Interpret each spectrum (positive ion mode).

Spectrum(id="F1", pepmass=555.1850, precursor_charge="1+", peak_mz=[69.034, 105.033, 106.037, 107.049, 121.028, 127.039, 137.060, 167.070, 181.047, 182.051, 183.052, 233.080, 235.097, 245.081, 263.090, 289.068, 290.072, 291.077, 367.117, 399.146, 417.153, 449.143], intensity=[68, 878, 309, 263, 178, 105, 53, 682, 999, 314, 82, 95, 45, 273, 57, 148, 98, 54, 55, 24, 68, 68], assignment=["C4H5O+", "C7H5O+", "", "C7H7O+", "C7H5O2+", "C6H7O3+", "C8H9O2+", "C9H11O3+", "", "", "", "C13H13O4+", "C13H15O4+", "C14H13O4+", "C14H15O5+", "", "", "", "C21H19O6+", "", "C22H25O8+", "C22H25O10+"])
Assignment: Ion formula probably C29H31O11+. Confidence 0.61. It comes off at 4.0 min.

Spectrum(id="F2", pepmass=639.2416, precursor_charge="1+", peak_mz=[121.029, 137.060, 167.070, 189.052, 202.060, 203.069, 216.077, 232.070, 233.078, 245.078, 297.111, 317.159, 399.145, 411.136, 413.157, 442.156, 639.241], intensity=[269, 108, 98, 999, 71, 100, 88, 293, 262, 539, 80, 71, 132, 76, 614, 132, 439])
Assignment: Fragments with one fitting formula: 137.060 C8H9O2+. Ranked ion formulas (unconfirmed): C33H36N4NaO8+, score 0.09. It comes off at 4.0 min.

Spectrum(id="F3", pepmass=361.1281, precursor_charge="1+", peak_mz=[91.054, 107.049, 119.049, 147.044, 154.063, 167.070, 175.039, 179.070, 181.065, 207.065, 213.091, 241.086, 269.080, 273.112, 297.076, 301.107, 311.091, 315.159, 329.102, 330.106, 333.133, 361.127], intensity=[51, 59, 80, 161, 85, 206, 103, 523, 51, 448, 67, 65, 97, 49, 68, 90, 84, 50, 999, 173, 315, 152], assignment=["C7H7+", "C7H7O+", "C8H7O+", "C9H7O2+", "", "C9H11O3+", "C10H7O3+", "C10H11O3+", "C13H9O+", "C11H11O4+", "C14H13O2+", "C15H13O3+", "C16H13O4+ (loss of C3H8O3)", "C16H17O4+ (loss of C3H4O3)", "C17H13O5+ (loss of C2H8O2)", "C17H17O5+ (loss of C2H4O2)", "C18H15O5+ (loss of CH6O2)", "", "C18H17O6+ (loss of CH4O)", "", "C18H21O6+ (loss of CO)", "C19H21O7+ (precursor)"])
Assignment: Likely formula C19H20O7 ([M+H]+, ion C19H21O7+). Confidence 0.73. It comes off at 4.0 min.

Spectrum(id="F4", pepmass=871.2620, precursor_charge="1+", peak_mz=[51.907, 59.077, 75.902, 107.049, 133.026, 135.042, 162.028, 167.070, 179.031, 185.041, 255.062, 273.073, 309.094, 335.074, 418.123, 430.123, 447.125, 541.167, 669.848, 747.749, 748.481], intensity=[39, 40, 48, 999, 287, 210, 218, 59, 393, 79, 81, 112, 73, 73, 58, 74, 218, 234, 57, 59, 65], assignment=["", "", "", "C7H7O+", "C6H6NaO2+", "C6H8NaO2+", "C7H7NaO3+•", "C9H11O3+", "C7H8NaO4+", "C6H10NaO5+", "C13H12NaO4+", "C13H14NaO5+", "C13H18NaO7+", "C14H16NaO8+", "", "", "C20H24NaO10+", "C26H30NaO11+", "", "", ""])
Assignment: Ion formula probably C40H48NaO20+. Confidence 0.51. It comes off at 4.0 min.

Spectrum(id="F5", pepmass=325.2002, precursor_charge="1+", peak_mz=[67.055, 71.086, 79.054, 81.070, 83.049, 93.070, 95.049, 95.086, 99.080, 105.070, 119.085, 121.065, 123.080, 145.101, 147.080, 151.075, 163.112, 191.107, 261.185, 289.179, 307.189, 325.200], intensity=[351, 748, 502, 474, 419, 483, 324, 548, 681, 521, 429, 351, 572, 349, 412, 386, 378, 409, 318, 999, 763, 908], assignment=["C5H7+", "C5H11+", "C6H7+", "C6H9+", "C5H7O+", "C7H9+", "C6H7O+", "C7H11+", "C6H11O+", "C8H9+", "C9H11+", "C8H9O+", "C8H11O+", "C11H13+", "C10H11O+", "C9H11O2+", "C11H15O+", "C12H15O2+", "C17H25O2+ (loss of CH2O2 + H2O)", "C18H25O3+ (loss of 2 H2O)", "", "C18H29O5+ (precursor)"])
Assignment: Likely formula C18H28O5 ([M+H]+, ion C18H29O5+). Confidence 0.72. It comes off at 4.0 min.

Spectrum(id="F6", pepmass=344.2426, precursor_charge="1+", peak_mz=[67.055, 87.044, 93.070, 95.086, 105.070, 107.086, 115.039, 119.086, 121.028, 131.049, 135.081, 137.060, 139.075, 151.075, 153.091, 181.085, 191.070, 273.184, 291.195, 292.200, 299.162, 313.106], intensity=[240, 241, 274, 240, 242, 179, 175, 171, 673, 252, 220, 501, 322, 275, 254, 182, 426, 209, 999, 164, 207, 999], assignment=["C5H7+", "C4H7O2+", "C7H9+", "C7H11+", "C8H9+", "C8H11+", "C5H7O3+", "C9H11+", "C7H5O2+", "C9H7O+", "C9H11O+", "C8H9O2+", "C8H11O2+", "C9H11O2+", "C9H13O2+", "C10H13O3+", "", "C18H25O2+ (loss of H9NO3)", "C18H27O3+ (loss of 2 H2O + NH3)", "", "", ""])
Assignment: Ion formula probably C18H34NO5+. Confidence 0.69. It comes off at 4.1 min.

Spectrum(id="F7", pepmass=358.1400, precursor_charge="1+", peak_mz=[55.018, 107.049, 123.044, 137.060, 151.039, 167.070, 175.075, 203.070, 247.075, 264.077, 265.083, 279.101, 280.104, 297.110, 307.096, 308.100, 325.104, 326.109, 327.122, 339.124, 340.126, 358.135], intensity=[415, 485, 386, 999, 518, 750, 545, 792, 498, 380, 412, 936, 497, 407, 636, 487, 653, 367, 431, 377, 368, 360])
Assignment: Fragments with one fitting formula: 123.044 C7H7O2+, 107.049 C7H7O+, 55.018 C3H3O+. Ranked ion formulas (unconfirmed): C18H20N3O5+, score 0.10. It comes off at 4.1 min.

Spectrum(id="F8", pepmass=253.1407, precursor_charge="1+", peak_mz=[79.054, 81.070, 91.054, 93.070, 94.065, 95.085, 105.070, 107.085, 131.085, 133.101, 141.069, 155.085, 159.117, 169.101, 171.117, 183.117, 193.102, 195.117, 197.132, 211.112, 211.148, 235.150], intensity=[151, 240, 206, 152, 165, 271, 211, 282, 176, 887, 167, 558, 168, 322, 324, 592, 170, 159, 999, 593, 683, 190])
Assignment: Ion formula probably C12H22NaO4+. This spectrum alone may not be enough to confirm it. It comes off at 4.2 min.

Spectrum(id="F9", pepmass=459.1642, precursor_charge="1+", peak_mz=[107.049, 133.101, 137.060, 161.059, 167.071, 181.049, 191.071, 203.070, 205.086, 207.066, 209.082, 292.074, 319.097, 323.088, 323.127, 335.092, 336.092, 349.106, 350.115, 355.119, 367.118, 368.125], intensity=[115, 80, 112, 81, 518, 108, 87, 109, 87, 89, 110, 77, 116, 90, 104, 306, 91, 114, 117, 356, 999, 413], assignment=["C7H7O+", "C10H13+", "C8H9O2+", "C10H9O2+", "C9H11O3+", "C9H9O4+", "C11H11O3+", "C12H11O3+", "C12H13O3+", "C11H11O4+", "C11H13O4+", "", "", "", "C20H19O4+", "", "", "C21H17O5+", "C21H18O5+•", "C20H19O6+", "C21H19O6+ (loss of C3H8O3)", "C21H20O6+•"])
Assignment: Ion formula probably C24H27O9+. Confidence 0.80. It comes off at 4.2 min.

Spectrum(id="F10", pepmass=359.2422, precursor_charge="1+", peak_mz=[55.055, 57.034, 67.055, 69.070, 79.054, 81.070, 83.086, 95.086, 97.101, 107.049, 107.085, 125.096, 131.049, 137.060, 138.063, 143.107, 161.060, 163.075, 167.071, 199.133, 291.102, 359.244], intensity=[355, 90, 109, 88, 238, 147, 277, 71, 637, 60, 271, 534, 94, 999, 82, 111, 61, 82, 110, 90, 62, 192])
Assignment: Ranked ion formulas (unconfirmed): C19H35O6+, score 0.89. The first would be C19H34O6 as [M+H]+. Assuming C19H35O6+: main product ions: 199.133 C11H19O3+, 167.071 C9H11O3+, 163.075 C10H11O2+, 161.060 C10H9O2+, 143.107 C8H15O2+, 137.060 C8H9O2+, 131.049 C9H7O+, 125.096 C8H13O+, 107.085 C8H11+, 107.049 C7H7O+, 97.101 C7H13+, 95.086 C7H11+, 83.086 C6H11+, 81.070 C6H9+, 79.054 C6H7+, 69.070 C5H9+, 67.055 C5H7+, 57.034 C3H5O+, 55.055 C4H7+. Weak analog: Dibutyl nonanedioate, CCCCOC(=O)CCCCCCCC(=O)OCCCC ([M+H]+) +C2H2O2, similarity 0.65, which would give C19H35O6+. It comes off at 4.2 min.

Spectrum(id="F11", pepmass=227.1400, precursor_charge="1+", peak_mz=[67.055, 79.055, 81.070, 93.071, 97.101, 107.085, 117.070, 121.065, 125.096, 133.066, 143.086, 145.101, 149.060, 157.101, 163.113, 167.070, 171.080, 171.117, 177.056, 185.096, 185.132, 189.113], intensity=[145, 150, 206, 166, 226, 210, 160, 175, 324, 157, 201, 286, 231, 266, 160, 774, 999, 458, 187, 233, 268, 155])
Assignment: Fragments with one fitting formula: 171.117 C13H15+, 167.070 C9H11O3+, 157.101 C12H13+, 145.101 C11H13+, 125.096 C8H13O+, 107.085 C8H11+, 97.101 C7H13+, 81.070 C6H9+. It comes off at 4.3 min.

Spectrum(id="F12", pepmass=583.1776, precursor_charge="1+", peak_mz=[81.034, 105.034, 107.049, 137.060, 145.065, 151.039, 161.060, 167.070, 173.060, 175.075, 179.032, 181.049, 193.086, 205.086, 207.065, 207.101, 217.086, 219.102, 235.096, 301.106, 329.102, 459.164], intensity=[127, 93, 114, 917, 150, 195, 181, 999, 203, 99, 83, 183, 130, 175, 153, 69, 136, 65, 251, 71, 173, 137], assignment=["C5H5O+", "C7H5O+", "C7H7O+", "C8H9O2+", "C10H9O+", "C8H7O3+", "C10H9O2+", "C9H11O3+", "C11H9O2+", "C11H11O2+", "C7H8NaO4+", "C9H9O4+", "C11H13O3+", "C12H13O3+", "C11H11O4+", "C12H15O3+", "C13H13O3+", "C13H15O3+", "C13H15O4+", "C17H17O5+", "C18H17O6+", ""])
Assignment: Likely formula C28H32O12 ([M+Na]+, ion C28H32NaO12+). A better scan would help confirm this. Confidence 0.91. It comes off at 4.3 min.

Spectrum(id="F13", pepmass=577.2056, precursor_charge="1+", peak_mz=[81.034, 107.049, 137.060, 147.044, 149.060, 151.075, 161.060, 163.076, 167.070, 173.060, 175.075, 177.054, 181.050, 191.071, 201.055, 221.080, 233.081, 235.097, 313.107, 367.116, 439.134, 577.205], intensity=[232, 621, 282, 104, 104, 83, 221, 91, 999, 122, 310, 246, 634, 202, 96, 111, 109, 80, 123, 84, 91, 127], assignment=["C5H5O+", "C7H7O+", "C8H9O2+", "C9H7O2+", "C9H9O2+", "C9H11O2+", "C10H9O2+", "C10H11O2+", "C9H11O3+", "C11H9O2+", "C11H11O2+", "C10H9O3+", "C9H9O4+", "C11H11O3+", "C12H9O3+", "C12H13O4+", "C13H13O4+", "C13H15O4+", "C18H17O5+", "", "", "C32H33O10+ (precursor)"])
Assignment: Ion formula probably C32H33O10+. Confidence 0.81. It comes off at 4.3 min.

Spectrum(id="F14", pepmass=821.2998, precursor_charge="1+", peak_mz=[137.060, 151.039, 153.055, 161.060, 163.076, 167.070, 173.060, 177.054, 179.070, 181.049, 191.070, 193.086, 203.070, 205.085, 207.065, 209.081, 219.065, 233.081, 234.089, 385.127, 399.144, 417.155], intensity=[324, 55, 50, 63, 65, 999, 139, 57, 145, 838, 422, 62, 129, 111, 162, 189, 60, 114, 140, 148, 62, 176], assignment=["C8H9O2+", "C8H7O3+", "C8H9O3+", "C10H9O2+", "C10H11O2+", "C9H11O3+", "C11H9O2+", "C10H9O3+", "C10H11O3+", "C9H9O4+", "C11H11O3+", "C11H13O3+", "C12H11O3+", "C12H13O3+", "C11H11O4+", "C11H13O4+", "C12H11O4+", "C13H13O4+", "C13H14O4+•", "C21H21O7+", "C22H23O7+", "C22H25O8+"])
Assignment: Ion formula probably C43H49O16+. Confidence 0.78. It comes off at 4.4 min.

Spectrum(id="F15", pepmass=167.1429, precursor_charge="1+", peak_mz=[55.055, 67.055, 69.070, 71.049, 78.047, 79.054, 81.070, 83.086, 84.960, 93.070, 95.086, 97.065, 102.970, 107.049, 107.085, 111.080, 121.101, 123.044, 124.052, 149.132, 152.047, 167.143], intensity=[134, 249, 462, 92, 110, 278, 317, 541, 970, 327, 86, 131, 179, 228, 494, 193, 283, 295, 156, 837, 125, 999], assignment=["C4H7+", "C5H7+", "C5H9+ (loss of C6H10O)", "C4H7O+ (loss of C7H12)", "C6H6+•", "C6H7+ (loss of C5H12O)", "C6H9+ (loss of C5H10O)", "C6H11+ (loss of C5H8O)", "", "C7H9+ (loss of C4H10O)", "C7H11+ (loss of C4H8O)", "C6H9O+ (loss of C5H10)", "", "", "C8H11+ (loss of C3H8O)", "C7H11O+ (loss of C4H8)", "C9H13+ (loss of C2H6O)", "", "", "C11H17+ (loss of H2O)", "", "C11H19O+ (precursor)"])
Assignment: The ion is C11H19O+. Confidence 1.00. It comes off at 4.4 min.

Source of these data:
MS platform: Q Exactive
Preparation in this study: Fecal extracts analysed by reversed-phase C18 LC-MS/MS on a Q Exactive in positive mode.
Run type: medium control
Project: ONR Primary - Rat - fecal
